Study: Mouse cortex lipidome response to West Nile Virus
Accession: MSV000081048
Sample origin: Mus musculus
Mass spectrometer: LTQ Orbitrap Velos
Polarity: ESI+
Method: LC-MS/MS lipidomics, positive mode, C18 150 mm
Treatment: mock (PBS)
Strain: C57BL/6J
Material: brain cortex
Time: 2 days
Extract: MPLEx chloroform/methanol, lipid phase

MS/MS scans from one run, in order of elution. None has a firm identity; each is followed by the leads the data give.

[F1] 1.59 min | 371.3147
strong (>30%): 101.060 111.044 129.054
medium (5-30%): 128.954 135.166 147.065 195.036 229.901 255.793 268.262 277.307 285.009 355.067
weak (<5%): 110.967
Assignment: C22H43O4+; most likely C22H42O4 as [M+H]+. No structure assigned. Likely class: Fatty Acyls.
Peak formulas, by exact mass: m/z 147.065 C6H11O4+; m/z 129.054 C6H9O3+; m/z 111.044 C6H7O2+; m/z 101.060 C5H9O2+
Chance of each structure for C22H42O4 [M+H]+: Di(2-ethylhexyl) adipate, CCCCC(CC)COC(=O)CCCCC(=O)OCC(CC)CCCC (30%); Dioctyl adipate, CCCCCCCCOC(=O)CCCCC(=O)OCCCCCCCC (7%); other (63%)

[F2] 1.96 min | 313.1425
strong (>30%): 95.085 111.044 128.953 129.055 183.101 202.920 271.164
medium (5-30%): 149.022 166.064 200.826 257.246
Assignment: Ion formula probably C19H21O4+. A better scan would help confirm this.

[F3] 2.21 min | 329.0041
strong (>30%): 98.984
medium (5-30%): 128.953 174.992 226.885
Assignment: Reads as inorganic or metal-containing ion.

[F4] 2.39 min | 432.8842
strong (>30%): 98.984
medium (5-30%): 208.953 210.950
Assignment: Reads as inorganic or metal-containing ion.

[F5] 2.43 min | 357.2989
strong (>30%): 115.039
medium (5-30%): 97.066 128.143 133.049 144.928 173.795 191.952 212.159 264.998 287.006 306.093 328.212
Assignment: Ion formula probably C21H41O4+. Likely class: Fatty Acyls. A better scan would help confirm this.
Peak formulas, by exact mass: m/z 133.049 C5H9O4+; m/z 115.039 C5H7O3+; m/z 97.066 C6H9O+

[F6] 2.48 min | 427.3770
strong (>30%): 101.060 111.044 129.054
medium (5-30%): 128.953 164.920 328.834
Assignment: C26H51O4+; most likely C26H50O4 as [M+H]+. No structure assigned. Likely class: Fatty Acyls.
Peak formulas, by exact mass: m/z 129.054 C6H9O3+; m/z 111.044 C6H7O2+; m/z 101.060 C5H9O2+
Chance of each structure for C26H50O4 [M+H]+: bis(8-methylnonyl) hexanedioate, CC(C)CCCCCCCOC(=O)CCCCC(=O)OCCCCCCCC(C)C (21%); didecyl hexanedioate, CCCCCCCCCCOC(=O)CCCCC(=O)OCCCCCCCCCC (8%); bis(5-methyl-2-propan-2-ylhexyl) hexanedioate, CC(C)CCC(COC(=O)CCCCC(=O)OCC(CCC(C)C)C(C)C)C(C)C (3%); other (68%)

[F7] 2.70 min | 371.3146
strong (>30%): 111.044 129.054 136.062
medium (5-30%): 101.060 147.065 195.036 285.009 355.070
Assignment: Ion formula probably C22H43O4+. A better scan would help confirm this.
Peak formulas, by exact mass: m/z 147.065 C6H11O4+; m/z 129.054 C6H9O3+; m/z 111.044 C6H7O2+; m/z 101.060 C5H9O2+

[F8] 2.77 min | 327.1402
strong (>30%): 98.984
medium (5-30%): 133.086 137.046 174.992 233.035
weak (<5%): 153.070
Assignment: Fragments with one fitting formula: 137.046 C5H5N4O+, 133.086 C6H13O3+. Formula: undetermined. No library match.

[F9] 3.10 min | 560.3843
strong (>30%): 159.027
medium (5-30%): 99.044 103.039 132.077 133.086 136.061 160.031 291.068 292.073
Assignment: Fragments with one fitting formula: 136.061 C5H6N5+, 133.086 C6H13O3+, 103.039 C4H7O3+, 99.044 C5H7O2+. Formula: undetermined. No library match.

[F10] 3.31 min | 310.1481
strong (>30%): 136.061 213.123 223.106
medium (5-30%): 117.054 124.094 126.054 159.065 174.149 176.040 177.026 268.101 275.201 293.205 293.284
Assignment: Precursor loses C3H6 to 268.101. Fragments with one fitting formula: 174.149 C9H20NO2+, 117.054 C5H9O3+. Formula: undetermined. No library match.

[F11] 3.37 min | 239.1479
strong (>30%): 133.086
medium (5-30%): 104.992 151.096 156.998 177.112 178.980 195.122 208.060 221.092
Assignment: [M+H]+ of C10H22O6, probably pentaethylene glycol, OCCOCCOCCOCCOCCO. Likely class: Organooxygen compounds.
Peak formulas, by exact mass: m/z 195.122 C8H19O5+ (loss of C2H4O); m/z 177.112 C8H17O4+ from *CCOCCOCCOCCO; m/z 151.096 C6H15O4+ from *OCCOCCOCCO; m/z 133.086 C6H13O3+ from *CCOCCOCCO
Chance of each structure for C10H22O6 [M+H]+: pentaethylene glycol, OCCOCCOCCOCCOCCO (84%); other (16%)

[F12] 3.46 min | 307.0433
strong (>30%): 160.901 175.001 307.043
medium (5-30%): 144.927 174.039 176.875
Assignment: Ion formula probably C14H11O8+. A better scan would help confirm this.

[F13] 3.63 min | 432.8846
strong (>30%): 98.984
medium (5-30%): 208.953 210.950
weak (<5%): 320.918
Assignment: Reads as inorganic or metal-containing ion.

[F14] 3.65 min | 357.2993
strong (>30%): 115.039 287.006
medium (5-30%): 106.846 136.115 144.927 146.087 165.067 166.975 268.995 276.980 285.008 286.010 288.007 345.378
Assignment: C21H41O4+; most likely C21H40O4 as [M+H]+. No structure assigned. Much of the strong signal is not assigned to this ion.

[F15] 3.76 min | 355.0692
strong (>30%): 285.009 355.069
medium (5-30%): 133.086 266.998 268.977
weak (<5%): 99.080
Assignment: Reads as siloxane background ion.

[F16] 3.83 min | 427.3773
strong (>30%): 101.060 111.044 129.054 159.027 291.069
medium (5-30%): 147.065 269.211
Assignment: Composition C26H51O4+; not identified further. Likely class: Fatty Acyls.
Peak formulas, by exact mass: m/z 269.211 C16H29O3+; m/z 147.065 C6H11O4+; m/z 129.054 C6H9O3+; m/z 111.044 C6H7O2+; m/z 101.060 C5H9O2+

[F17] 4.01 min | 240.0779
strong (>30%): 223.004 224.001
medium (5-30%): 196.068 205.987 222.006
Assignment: Composition C12H15ClNO2+; not identified further. A better scan would help confirm this. Much of the strong signal is not assigned to this ion.

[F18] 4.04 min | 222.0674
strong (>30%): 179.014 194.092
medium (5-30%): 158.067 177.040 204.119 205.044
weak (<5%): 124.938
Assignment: Composition C12H13ClNO+; not identified further. A better scan would help confirm this.

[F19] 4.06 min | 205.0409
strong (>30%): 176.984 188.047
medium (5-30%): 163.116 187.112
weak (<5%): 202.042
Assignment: Composition C12H10ClO+; not identified further. A better scan would help confirm this. Much of the strong signal is not assigned to this ion.

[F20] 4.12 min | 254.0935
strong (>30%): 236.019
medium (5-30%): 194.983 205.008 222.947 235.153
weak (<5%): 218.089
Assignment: Composition C13H17ClNO2+; not identified further. A better scan would help confirm this. Much of the strong signal is not assigned to this ion.

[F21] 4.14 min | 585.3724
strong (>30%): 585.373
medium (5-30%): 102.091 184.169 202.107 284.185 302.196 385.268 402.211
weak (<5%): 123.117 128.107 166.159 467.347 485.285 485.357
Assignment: C30H53N2O9+; most likely C30H52N2O9 as [M+H]+. No structure assigned.
Peak formulas, by exact mass: m/z 585.373 precursor; m/z 485.357 C26H49N2O6+; m/z 485.285 C24H41N2O8+; m/z 467.347 C26H47N2O5+; m/z 402.211 C19H32NO8+; m/z 385.268 C20H37N2O5+; m/z 302.196 C15H28NO5+; m/z 284.185 C15H26NO4+; m/z 202.107 C9H16NO4+; m/z 184.169 C11H22NO+; m/z 166.159 C11H20N+; m/z 128.107 C7H14NO+; m/z 123.117 C9H15+; m/z 102.091 C5H12NO+

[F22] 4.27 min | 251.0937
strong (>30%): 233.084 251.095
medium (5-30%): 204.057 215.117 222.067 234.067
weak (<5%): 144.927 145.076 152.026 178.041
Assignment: C13H16ClN2O+; most likely C13H15ClN2O as [M+H]+. No structure assigned.
Peak formulas, by exact mass: m/z 251.095 precursor; m/z 234.067 C13H13ClNO+ (loss of NH3); m/z 233.084 C13H14ClN2+ (loss of H2O); m/z 222.067 C12H13ClNO+ (loss of CH3N); m/z 215.117 C13H15N2O+ (loss of HCl); m/z 204.057 C12H11ClN+ (loss of CH5NO); m/z 178.041 C10H9ClN+ (loss of C3H7NO); m/z 152.026 C8H7ClN+ (loss of C5H9NO); m/z 145.076 C9H9N2+

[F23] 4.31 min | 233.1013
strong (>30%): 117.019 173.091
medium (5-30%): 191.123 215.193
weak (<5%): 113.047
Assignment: Composition C10H17O6+; not identified further. A better scan would help confirm this.

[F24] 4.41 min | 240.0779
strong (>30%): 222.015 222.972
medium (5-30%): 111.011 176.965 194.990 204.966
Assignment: Composition C12H15ClNO2+; not identified further. A better scan would help confirm this. Much of the strong signal is not assigned to this ion.

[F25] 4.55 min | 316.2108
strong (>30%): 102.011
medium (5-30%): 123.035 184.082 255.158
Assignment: Composition C16H30NO5+; not identified further. A better scan would help confirm this.

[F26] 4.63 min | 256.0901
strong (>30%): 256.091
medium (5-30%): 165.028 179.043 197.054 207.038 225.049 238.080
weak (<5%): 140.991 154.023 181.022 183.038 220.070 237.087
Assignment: Precursor loses H2O to 238.080, CH5N to 225.049, 2 H2O to 220.070, C3H9NO2 to 165.028. Formula: undetermined. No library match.

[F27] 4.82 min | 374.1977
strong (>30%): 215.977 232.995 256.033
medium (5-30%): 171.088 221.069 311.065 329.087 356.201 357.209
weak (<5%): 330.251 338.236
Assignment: Ion formula probably C21H29ClN3O+. A better scan would help confirm this. Much of the strong signal is not assigned to this ion.

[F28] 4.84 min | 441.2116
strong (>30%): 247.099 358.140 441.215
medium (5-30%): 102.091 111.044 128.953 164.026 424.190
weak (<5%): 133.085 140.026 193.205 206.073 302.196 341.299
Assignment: Ion formula probably C23H29N4O5+. A better scan would help confirm this.
Peak formulas, by exact mass: m/z 441.215 precursor; m/z 358.140 C18H20N3O5+ (loss of C5H9N); m/z 247.099 C17H13NO+•; m/z 111.044 C6H7O2+; m/z 102.091 C5H12NO+

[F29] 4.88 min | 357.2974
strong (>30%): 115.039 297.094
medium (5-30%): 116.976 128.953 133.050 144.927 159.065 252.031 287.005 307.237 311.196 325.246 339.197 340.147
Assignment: Ion formula probably C21H41O4+. A better scan would help confirm this.
